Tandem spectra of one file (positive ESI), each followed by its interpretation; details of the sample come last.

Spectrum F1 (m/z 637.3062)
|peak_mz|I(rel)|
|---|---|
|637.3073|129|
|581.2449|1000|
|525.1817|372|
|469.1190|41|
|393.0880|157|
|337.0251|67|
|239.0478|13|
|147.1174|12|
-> Tentative composition C33H51O8P2+. Another ion of the same compound would help confirm this. RT = 7.8 min.
Peak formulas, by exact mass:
- 393.0880 = C15H23O8P2+
- 469.1190 = C21H27O8P2+
- 525.1817 = C25H35O8P2+
- 581.2449 = C29H43O8P2+
- 637.3073 = C33H51O8P2+ (precursor)

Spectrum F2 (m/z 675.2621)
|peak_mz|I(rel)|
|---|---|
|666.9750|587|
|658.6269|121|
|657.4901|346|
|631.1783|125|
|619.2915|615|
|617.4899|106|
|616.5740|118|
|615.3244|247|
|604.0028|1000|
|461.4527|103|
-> Tentative composition C33H50KO8P2+. Another ion of the same compound would help confirm this. RT = 8.0 min

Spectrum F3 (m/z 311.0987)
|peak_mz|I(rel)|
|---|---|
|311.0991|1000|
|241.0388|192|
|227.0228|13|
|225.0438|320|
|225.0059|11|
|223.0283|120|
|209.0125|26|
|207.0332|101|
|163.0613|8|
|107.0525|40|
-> Likely siloxane background ion. RT = 8.1 min

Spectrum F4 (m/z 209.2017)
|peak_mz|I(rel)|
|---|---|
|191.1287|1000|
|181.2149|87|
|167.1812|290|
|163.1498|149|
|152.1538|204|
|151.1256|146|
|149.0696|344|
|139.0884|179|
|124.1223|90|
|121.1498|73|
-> Small ions: 167.1812 C12H23+, 163.1498 C12H19+. No formula scored well. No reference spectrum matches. RT = 8.4 min

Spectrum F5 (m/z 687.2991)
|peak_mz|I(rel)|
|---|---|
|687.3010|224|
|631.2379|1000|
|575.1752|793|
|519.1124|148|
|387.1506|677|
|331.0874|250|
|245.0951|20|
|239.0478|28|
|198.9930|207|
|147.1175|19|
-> Losses from the precursor: C4H8 to 631.2379. Formula candidates: C29H52O16P+, score 0.23. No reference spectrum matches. RT = 9.2 min

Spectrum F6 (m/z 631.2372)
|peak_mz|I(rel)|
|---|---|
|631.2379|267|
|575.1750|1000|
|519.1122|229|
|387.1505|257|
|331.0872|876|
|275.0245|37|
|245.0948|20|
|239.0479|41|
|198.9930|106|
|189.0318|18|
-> Losses from the precursor: C4H8 to 575.1750. Formula candidates: C25H44O16P+, score 0.21. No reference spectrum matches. RT = 9.3 min

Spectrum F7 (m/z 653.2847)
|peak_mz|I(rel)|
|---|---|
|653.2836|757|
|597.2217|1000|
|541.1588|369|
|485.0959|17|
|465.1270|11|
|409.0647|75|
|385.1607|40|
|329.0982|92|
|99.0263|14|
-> Losses from the precursor: C4H8 to 597.2217. Formula candidates: C36H40F3N2O6+, score 0.32. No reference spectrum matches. RT = 9.6 min

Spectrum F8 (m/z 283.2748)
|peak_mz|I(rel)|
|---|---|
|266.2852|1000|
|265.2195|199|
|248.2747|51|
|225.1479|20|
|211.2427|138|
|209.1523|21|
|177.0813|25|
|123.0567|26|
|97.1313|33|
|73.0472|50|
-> Tentative composition C17H35N2O+. This scan alone may not settle the call. RT = 9.7 min

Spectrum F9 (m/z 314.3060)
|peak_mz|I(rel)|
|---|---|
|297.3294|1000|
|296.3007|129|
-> Ion formula C19H40NO2+; adduct and structure open. Some main peaks are unassigned, so the spectrum may be mixed. RT = 9.7 min

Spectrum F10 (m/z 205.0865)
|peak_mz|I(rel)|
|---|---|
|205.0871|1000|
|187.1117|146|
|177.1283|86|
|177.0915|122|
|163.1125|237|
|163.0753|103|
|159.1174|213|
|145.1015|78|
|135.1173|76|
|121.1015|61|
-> Tentative composition C12H13O3+. This scan alone may not settle the call. RT = 10.6 min

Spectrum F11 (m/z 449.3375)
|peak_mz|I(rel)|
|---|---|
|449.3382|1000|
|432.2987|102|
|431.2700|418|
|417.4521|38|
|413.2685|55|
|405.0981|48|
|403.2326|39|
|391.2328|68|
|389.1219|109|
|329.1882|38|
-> Tentative composition C26H45N2O4+. This scan alone may not settle the call. RT = 11.1 min

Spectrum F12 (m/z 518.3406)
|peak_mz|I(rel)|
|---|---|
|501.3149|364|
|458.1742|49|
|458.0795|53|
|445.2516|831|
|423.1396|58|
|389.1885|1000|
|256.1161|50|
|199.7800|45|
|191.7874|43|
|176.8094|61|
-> Tentative composition C30H49NO4P+. Another ion of the same compound would help confirm this. RT = 11.2 min.
Peak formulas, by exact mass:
- 389.1885 = C22H30O4P+
- 445.2516 = C26H38O4P+
- 501.3149 = C30H46O4P+

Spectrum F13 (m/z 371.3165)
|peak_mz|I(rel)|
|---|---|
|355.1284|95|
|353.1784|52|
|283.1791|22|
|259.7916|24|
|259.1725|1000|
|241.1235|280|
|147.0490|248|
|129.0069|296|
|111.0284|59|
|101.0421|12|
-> Ion formula C22H43O4+; adduct and structure open. This scan alone may not settle the call. Some main peaks are unassigned, so the spectrum may be mixed. RT = 11.8 min

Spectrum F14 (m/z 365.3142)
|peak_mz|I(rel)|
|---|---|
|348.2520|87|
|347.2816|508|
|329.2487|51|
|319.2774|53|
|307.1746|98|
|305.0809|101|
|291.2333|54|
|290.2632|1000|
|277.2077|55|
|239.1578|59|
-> Formula candidates: C22H41N2O2+, score 0.27. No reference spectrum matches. RT = 11.9 min

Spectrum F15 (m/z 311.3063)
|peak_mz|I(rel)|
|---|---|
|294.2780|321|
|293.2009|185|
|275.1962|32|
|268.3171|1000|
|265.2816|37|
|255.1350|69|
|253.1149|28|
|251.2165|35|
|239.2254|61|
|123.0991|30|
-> Ion formula C19H39N2O+; adduct and structure open. This scan alone may not settle the call. Some main peaks are unassigned, so the spectrum may be mixed. RT = 12.0 min

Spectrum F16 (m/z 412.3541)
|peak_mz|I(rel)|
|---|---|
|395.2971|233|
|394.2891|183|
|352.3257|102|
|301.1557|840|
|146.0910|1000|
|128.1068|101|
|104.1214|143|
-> Ion formula C23H46N3O3+; adduct and structure open. This scan alone may not settle the call. RT = 12.0 min

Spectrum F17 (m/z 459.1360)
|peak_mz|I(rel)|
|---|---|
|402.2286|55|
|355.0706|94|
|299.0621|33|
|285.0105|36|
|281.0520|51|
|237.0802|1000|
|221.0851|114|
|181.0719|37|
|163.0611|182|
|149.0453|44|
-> Formula candidates: C17H23N4O11+, score 0.13. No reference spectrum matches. RT = 12.1 min

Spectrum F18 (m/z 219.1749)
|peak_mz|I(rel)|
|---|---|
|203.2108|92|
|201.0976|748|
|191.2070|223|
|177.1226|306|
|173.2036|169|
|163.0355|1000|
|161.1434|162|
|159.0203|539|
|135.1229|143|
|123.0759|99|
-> Ion formula C15H23O+; adduct and structure open. This scan alone may not settle the call. RT = 12.4 min

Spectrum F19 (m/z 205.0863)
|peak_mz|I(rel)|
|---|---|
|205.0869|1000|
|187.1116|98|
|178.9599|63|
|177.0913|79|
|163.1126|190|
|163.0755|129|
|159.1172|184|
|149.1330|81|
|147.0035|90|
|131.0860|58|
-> Tentative composition C12H13O3+. This scan alone may not settle the call. RT = 12.9 min

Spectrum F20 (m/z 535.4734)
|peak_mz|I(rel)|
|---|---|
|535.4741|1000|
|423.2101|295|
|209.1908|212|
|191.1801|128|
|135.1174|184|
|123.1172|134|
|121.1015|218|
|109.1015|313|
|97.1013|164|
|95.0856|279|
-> Tentative composition C34H63O4+. RT = 13.2 min.
Peak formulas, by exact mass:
- 95.0856 = C7H11+
- 97.1013 = C7H13+
- 109.1015 = C8H13+
- 121.1015 = C9H13+
- 123.1172 = C9H15+
- 135.1174 = C10H15+
- 191.1801 = C14H23+
- 209.1908 = C14H25O+
- 535.4741 = C34H63O4+ (precursor)

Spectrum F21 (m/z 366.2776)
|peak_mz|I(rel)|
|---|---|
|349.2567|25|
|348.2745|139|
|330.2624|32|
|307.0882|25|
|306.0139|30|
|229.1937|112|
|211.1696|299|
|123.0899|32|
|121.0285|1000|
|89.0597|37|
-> Formula candidates: C18H41NO4P+, score 0.14. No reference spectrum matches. RT = 13.5 min

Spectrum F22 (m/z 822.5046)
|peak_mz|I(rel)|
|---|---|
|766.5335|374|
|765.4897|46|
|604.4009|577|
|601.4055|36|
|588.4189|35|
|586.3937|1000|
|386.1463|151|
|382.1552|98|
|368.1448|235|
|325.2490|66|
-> Likely formula C48H69N3O7 ([M+Na]+, ion C48H69N3NaO7+). This scan alone may not settle the call. RT = 13.5 min.
Structure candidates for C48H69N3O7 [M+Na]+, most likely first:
- CC(C)(C)c1cc(Cn2c(=O)n(Cc3cc(C(C)(C)C)c(O)c(C(C)(C)C)c3)c(=O)n(Cc3cc(C(C)(C)C)c(O)c(C(C)(C)CO)c3)c2=O)cc(C(C)(C)C)c1O (in silico): 5%
- CC(C)(C)c1cc(Cn2c(=O)n(Cc3cc(C(C)(C)C)c(O)c(C(C)(C)C)c3)c(=O)n(C(O)c3cc(C(C)(C)C)c(O)c(C(C)(C)C)c3)c2=O)cc(C(C)(C)C)c1O (in silico): 3%
- CC(C)(C)c1cc(Cn2c(=O)n(Cc3cc(C(C)(C)C)c(O)c(C(C)(C)C)c3)c(=O)n(Cc3cc(C(C)(C)C)c(O)c(C(C)(C)C)c3O)c2=O)cc(C(C)(C)C)c1O (in silico): 3%
- other: 89%
Peak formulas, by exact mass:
- 386.1463 = C21H21N3NaO3+

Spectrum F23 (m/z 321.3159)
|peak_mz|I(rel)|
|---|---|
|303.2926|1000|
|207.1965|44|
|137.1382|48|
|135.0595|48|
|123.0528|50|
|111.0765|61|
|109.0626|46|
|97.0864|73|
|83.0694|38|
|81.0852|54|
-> Tentative composition C22H41O+. Another ion of the same compound would help confirm this. Some main peaks are unassigned, so the spectrum may be mixed. RT = 13.8 min

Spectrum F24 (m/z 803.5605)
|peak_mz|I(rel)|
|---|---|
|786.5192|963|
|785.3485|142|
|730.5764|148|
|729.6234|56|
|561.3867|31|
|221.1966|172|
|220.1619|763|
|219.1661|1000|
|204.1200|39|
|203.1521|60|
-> Tentative composition C48H73N4O6+. What was isolated is the M+2 isotope of that ion. RT = 14.1 min

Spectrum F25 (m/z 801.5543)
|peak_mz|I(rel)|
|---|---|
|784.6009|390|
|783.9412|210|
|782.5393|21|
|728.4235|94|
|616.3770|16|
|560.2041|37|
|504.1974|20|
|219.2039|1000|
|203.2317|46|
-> Tentative composition C48H73N4O6+. This scan alone may not settle the call. Some main peaks are unassigned, so the spectrum may be mixed. RT = 14.2 min

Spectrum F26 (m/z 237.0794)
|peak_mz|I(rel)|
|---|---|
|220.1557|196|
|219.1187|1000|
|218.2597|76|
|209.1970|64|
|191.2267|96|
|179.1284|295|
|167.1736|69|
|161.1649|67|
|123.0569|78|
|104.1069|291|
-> No formula scored well. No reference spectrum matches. RT = 14.3 min

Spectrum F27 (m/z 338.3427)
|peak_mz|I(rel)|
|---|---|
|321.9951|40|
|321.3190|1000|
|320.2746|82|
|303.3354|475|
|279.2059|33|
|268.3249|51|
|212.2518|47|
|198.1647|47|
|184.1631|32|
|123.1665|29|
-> Tentative composition C22H44NO+. RT = 14.3 min

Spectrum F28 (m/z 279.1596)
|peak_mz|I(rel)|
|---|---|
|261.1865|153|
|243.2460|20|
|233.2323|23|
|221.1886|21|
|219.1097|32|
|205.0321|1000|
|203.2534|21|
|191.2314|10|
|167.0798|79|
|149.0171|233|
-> Ion formula C16H23O4+; adduct and structure open. This scan alone may not settle the call. Some main peaks are unassigned, so the spectrum may be mixed. RT = 14.4 min

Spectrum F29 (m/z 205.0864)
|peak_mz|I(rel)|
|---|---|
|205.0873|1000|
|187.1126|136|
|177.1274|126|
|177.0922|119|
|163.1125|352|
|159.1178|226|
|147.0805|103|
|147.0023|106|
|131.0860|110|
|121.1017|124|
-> Tentative composition C12H13O3+. This scan alone may not settle the call. RT = 14.5 min

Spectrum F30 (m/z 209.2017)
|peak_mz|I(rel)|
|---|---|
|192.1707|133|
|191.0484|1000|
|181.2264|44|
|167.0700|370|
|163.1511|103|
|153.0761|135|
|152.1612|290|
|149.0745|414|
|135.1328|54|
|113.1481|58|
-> Likely siloxane background ion. This scan alone may not settle the call. RT = 14.9 min

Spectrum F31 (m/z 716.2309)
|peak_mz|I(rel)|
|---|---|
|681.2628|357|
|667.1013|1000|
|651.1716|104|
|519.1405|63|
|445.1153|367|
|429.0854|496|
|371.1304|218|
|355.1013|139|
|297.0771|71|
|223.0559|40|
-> Likely siloxane background ion. This scan alone may not settle the call. RT = 15.0 min

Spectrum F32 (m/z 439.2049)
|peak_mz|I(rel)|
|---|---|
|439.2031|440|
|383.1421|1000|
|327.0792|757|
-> Likely formula C26H31O4P ([M+H]+, ion C26H32O4P+). RT = 15.0 min.
Structure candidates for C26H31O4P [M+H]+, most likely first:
- bis(4-tert-butylphenyl) phenyl phosphate, CC(C)(C)c1ccc(OP(=O)(Oc2ccccc2)Oc2ccc(C(C)(C)C)cc2)cc1: 30%
- bis(2-tert-butylphenyl) phenyl phosphate, CC(C)(C)c1ccccc1OP(=O)(Oc1ccccc1)Oc1ccccc1C(C)(C)C: 12%
- (2,4-ditert-butylphenyl) diphenyl phosphate, CC(C)(C)c1ccc(OP(=O)(Oc2ccccc2)Oc2ccccc2)c(C(C)(C)C)c1: 3%
- other: 55%
Peak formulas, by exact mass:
- 327.0792 = C18H16O4P+
- 383.1421 = C22H24O4P+
- 439.2031 = C26H32O4P+ (precursor)

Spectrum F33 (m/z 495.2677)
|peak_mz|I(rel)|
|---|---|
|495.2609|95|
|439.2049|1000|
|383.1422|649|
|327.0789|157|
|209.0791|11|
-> [M+H]+ of C30H39O4P; best candidate, uncertain: tris(4-tert-butylphenyl) phosphate, CC(C)(C)c1ccc(OP(=O)(Oc2ccc(C(C)(C)C)cc2)Oc2ccc(C(C)(C)C)cc2)cc1. RT = 15.0 min.
Structure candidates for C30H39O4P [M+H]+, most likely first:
- tris(4-tert-butylphenyl) phosphate, CC(C)(C)c1ccc(OP(=O)(Oc2ccc(C(C)(C)C)cc2)Oc2ccc(C(C)(C)C)cc2)cc1: 53%
- Tris(tert-butylphenyl) phosphate, CC(C)(C)c1ccccc1OP(=O)(Oc1ccccc1C(C)(C)C)Oc1ccccc1C(C)(C)C: 9%
- tris[4-(2-methylpropyl)phenyl] phosphate, CC(C)Cc1ccc(OP(=O)(Oc2ccc(CC(C)C)cc2)Oc2ccc(CC(C)C)cc2)cc1: 6%
- other: 32%
Peak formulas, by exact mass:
- 327.0789 = C18H16O4P+
- 383.1422 = C22H24O4P+
- 439.2049 = C26H32O4P+
- 495.2609 = C30H40O4P+ (precursor)

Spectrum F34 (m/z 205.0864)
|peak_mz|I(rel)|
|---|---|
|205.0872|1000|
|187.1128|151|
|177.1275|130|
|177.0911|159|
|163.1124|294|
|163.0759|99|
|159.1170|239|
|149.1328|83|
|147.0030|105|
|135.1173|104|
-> Tentative composition C12H13O3+. This scan alone may not settle the call. RT = 15.2 min

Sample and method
Organism: Homo sapiens
Instrument: LTQ Velos ETD
Preparation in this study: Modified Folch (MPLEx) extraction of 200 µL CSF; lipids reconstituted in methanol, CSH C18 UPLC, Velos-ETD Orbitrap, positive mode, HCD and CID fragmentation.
Run details: method: lipidomics LC-MS/MS positive mode; clinical group: reference population (no known metabolic disease); material: cerebrospinal fluid
Study: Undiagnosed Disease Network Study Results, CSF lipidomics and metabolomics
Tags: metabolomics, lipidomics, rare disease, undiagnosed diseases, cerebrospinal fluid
